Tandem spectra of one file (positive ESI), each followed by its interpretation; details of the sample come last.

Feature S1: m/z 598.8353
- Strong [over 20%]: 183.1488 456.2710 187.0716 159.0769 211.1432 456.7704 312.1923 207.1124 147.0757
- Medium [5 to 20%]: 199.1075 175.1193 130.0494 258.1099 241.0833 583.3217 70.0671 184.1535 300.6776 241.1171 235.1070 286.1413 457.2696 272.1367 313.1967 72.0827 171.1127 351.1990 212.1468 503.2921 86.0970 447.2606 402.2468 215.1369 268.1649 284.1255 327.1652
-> Small ions: 171.1127 C8H15N2O2+, 147.0757 C5H11N2O3+, 130.0494 C5H8NO3+, 86.0970 C5H12N+. RT = 226 s

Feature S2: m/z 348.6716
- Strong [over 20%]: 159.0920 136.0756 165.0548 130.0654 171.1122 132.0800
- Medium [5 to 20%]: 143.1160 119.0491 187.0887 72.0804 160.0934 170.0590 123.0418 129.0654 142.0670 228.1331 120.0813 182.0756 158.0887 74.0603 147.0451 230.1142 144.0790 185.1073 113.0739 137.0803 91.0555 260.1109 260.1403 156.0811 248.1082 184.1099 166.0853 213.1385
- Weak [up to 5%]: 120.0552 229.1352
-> Small ions: 136.0756 C8H10NO+, 132.0800 C9H10N+, 130.0654 C9H8N+, 129.0654 C5H9N2O2+, 120.0813 C8H10N+, 74.0603 C3H8NO+, 72.0804 C4H10N+. Commonly read as 136.0756 (tyrosine immonium), 130.0654 (indole methylene), though other structures fit. RT = 230 s

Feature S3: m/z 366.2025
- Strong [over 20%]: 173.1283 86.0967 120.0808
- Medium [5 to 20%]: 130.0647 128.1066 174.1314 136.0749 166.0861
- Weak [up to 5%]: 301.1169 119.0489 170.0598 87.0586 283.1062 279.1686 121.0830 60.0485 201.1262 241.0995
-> Tentatively Ser-Leu-Phe, CC(C)CC(NC(=O)C(N)CO)C(=O)NC(Cc1ccccc1)C(=O)O or a related isomer (C18H27N3O5, [M+H]+). Class: Polypeptides. RT = 230 s.
Annotated peaks: 173.1283: C8H17N2O2+; 166.0861: C9H12NO2+; 136.0749: C8H10NO+; 130.0647: C9H8N+; 128.1066: C7H14NO+; 120.0808: C8H10N+; 119.0489: C8H7O+; 86.0967: C5H12N+
Structure candidates for C18H27N3O5 [M+H]+, most likely first: Ser-Leu-Phe, CC(C)CC(NC(=O)C(N)CO)C(=O)NC(Cc1ccccc1)C(=O)O 0.26; Ser-Ile-Phe, CCC(C)C(NC(=O)C(N)CO)C(=O)NC(Cc1ccccc1)C(=O)O 0.07; not listed 0.67

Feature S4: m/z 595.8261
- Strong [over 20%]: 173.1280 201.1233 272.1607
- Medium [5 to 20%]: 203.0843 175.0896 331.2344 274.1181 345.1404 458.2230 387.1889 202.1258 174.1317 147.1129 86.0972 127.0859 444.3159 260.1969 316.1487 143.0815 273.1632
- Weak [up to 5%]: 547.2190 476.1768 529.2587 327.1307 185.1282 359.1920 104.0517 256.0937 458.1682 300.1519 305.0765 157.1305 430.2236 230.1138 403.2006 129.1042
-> Small ions: 147.1129 C6H15N2O2+, 143.0815 C6H11N2O2+, 86.0972 C5H12N+. RT = 238 s

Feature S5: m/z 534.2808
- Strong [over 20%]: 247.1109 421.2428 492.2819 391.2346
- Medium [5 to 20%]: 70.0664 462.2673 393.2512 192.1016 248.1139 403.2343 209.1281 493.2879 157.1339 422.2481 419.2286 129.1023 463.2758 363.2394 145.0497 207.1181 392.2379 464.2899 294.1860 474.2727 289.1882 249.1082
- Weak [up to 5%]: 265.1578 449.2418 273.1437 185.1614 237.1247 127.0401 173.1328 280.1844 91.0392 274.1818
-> Small ions: 157.1339 C8H17N2O+, 129.1023 C6H13N2O+. RT = 223 s

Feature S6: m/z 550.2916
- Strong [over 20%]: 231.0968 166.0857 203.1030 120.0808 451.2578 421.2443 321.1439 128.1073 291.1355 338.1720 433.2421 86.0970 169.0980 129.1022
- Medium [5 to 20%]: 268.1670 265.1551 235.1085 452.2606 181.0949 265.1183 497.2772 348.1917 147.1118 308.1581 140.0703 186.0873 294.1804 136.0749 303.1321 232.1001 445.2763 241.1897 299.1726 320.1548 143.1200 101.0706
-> Small ions: 129.1022 C6H13N2O+, 128.1073 C7H14NO+, 120.0808 C8H10N+, 101.0706 C4H9N2O+, 86.0970 C5H12N+. Commonly read as 120.0808 (phenylalanine immonium), 86.0970 (leucine or isoleucine immonium), though other structures fit. RT = 235 s

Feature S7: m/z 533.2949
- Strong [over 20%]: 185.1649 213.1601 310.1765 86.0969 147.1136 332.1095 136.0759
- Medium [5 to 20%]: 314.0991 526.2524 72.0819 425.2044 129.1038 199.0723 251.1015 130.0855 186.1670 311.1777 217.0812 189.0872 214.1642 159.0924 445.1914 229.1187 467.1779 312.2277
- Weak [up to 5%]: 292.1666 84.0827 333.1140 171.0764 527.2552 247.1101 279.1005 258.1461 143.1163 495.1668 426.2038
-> Small ions: 136.0759 C8H10NO+, 86.0969 C5H12N+. Commonly read as 136.0759 (tyrosine immonium), 86.0969 (leucine or isoleucine immonium), though other structures fit. RT = 224 s

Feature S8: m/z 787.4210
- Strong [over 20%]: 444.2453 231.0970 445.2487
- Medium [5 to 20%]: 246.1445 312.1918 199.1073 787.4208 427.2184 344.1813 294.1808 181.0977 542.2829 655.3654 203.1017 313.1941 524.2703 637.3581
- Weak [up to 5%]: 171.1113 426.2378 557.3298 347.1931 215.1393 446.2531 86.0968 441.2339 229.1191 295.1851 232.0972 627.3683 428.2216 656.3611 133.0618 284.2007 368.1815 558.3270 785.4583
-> C34H59N8O13+; most likely C34H58N8O13 as [M+H]+. No structure assigned. RT = 222 s.
Annotated peaks: 787.4208: C34H59N8O13+ (precursor); 655.3654: C30H51N6O10+; 426.2378: C24H32N3O4+; 294.1808: C15H24N3O3+; 246.1445: C10H20N3O4+; 231.0970: C9H15N2O5+; 199.1073: C9H15N2O3+; 181.0977: C9H13N2O2+

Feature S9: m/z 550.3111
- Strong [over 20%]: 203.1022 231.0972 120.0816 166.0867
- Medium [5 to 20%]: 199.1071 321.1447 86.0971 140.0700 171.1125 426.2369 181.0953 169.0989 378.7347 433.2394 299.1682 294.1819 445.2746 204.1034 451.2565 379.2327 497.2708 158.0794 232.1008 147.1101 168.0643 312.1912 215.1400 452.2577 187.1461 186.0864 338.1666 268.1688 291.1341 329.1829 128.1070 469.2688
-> Small ions: 166.0867 C9H12NO2+, 128.1070 C7H14NO+, 86.0971 C5H12N+. RT = 236 s

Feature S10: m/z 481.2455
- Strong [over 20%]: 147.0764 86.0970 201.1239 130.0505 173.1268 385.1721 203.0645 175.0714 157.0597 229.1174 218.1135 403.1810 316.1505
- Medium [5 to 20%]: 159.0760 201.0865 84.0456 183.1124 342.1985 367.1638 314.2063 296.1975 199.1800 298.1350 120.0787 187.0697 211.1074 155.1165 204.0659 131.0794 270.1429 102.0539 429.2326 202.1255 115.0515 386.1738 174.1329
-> Small ions: 159.0760 C6H11N2O3+, 147.0764 C5H11N2O3+, 130.0505 C5H8NO3+, 86.0970 C5H12N+. Commonly read as 86.0970 (leucine or isoleucine immonium), though other structures fit. RT = 238 s

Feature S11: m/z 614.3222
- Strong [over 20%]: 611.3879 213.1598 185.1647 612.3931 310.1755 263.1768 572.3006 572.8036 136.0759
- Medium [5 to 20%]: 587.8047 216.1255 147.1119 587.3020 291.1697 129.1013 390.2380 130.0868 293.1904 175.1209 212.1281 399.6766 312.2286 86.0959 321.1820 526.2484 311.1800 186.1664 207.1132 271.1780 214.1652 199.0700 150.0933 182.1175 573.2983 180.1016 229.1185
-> Small ions: 136.0759 C8H10NO+, 130.0868 C6H12NO2+, 86.0959 C5H12N+. Commonly read as 136.0759 (tyrosine immonium), though other structures fit. RT = 227 s

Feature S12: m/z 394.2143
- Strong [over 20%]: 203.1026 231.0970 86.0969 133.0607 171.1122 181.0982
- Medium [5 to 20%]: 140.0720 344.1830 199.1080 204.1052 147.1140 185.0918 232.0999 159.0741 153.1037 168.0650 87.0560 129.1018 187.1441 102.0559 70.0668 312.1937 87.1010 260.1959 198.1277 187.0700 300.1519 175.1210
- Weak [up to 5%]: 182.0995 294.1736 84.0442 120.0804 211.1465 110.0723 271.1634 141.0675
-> Small ions: 87.0560 C3H7N2O+, 86.0969 C5H12N+. Commonly read as 86.0969 (leucine or isoleucine immonium), though other structures fit. RT = 221 s

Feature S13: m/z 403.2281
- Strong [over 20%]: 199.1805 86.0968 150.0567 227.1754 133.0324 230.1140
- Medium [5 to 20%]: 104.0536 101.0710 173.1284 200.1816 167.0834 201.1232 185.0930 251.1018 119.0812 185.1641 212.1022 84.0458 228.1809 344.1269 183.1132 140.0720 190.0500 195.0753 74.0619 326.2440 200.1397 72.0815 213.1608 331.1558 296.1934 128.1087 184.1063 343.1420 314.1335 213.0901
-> Small ions: 173.1284 C8H17N2O2+, 119.0812 C4H11N2O2+, 101.0710 C4H9N2O+, 86.0968 C5H12N+, 72.0815 C4H10N+. Commonly read as 86.0968 (leucine or isoleucine immonium), though other structures fit. RT = 230 s

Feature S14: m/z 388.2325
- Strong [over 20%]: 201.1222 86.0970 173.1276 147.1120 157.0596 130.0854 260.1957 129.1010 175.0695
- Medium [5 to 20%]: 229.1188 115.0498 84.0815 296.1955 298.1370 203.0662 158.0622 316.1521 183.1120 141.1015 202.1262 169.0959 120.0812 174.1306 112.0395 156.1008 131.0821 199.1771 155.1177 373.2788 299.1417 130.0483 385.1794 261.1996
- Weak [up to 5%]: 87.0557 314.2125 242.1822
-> Small ions: 155.1177 C8H15N2O+, 120.0812 C8H10N+, 115.0498 C4H7N2O2+, 112.0395 C5H6NO2+, 86.0970 C5H12N+, 84.0815 C5H10N+. Commonly read as 86.0970 (leucine or isoleucine immonium), 84.0815 (lysine or pipecolate immonium), though other structures fit. RT = 220 s

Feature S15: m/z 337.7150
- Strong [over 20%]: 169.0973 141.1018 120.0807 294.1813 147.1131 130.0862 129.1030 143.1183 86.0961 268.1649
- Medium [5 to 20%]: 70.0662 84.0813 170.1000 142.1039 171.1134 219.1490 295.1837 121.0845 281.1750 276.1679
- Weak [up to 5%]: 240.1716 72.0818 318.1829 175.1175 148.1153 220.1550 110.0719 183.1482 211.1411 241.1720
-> Small ions: 130.0862 C6H12NO2+, 120.0807 C8H10N+, 86.0961 C5H12N+, 84.0813 C5H10N+. Commonly read as 120.0807 (phenylalanine immonium), 86.0961 (leucine or isoleucine immonium), though other structures fit. RT = 218 s

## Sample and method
Source given for the study: food metagenome
Acquired on: maXis
Sample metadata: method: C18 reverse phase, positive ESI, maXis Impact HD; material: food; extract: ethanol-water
Title: GFOP - Food - Plate1-26;28
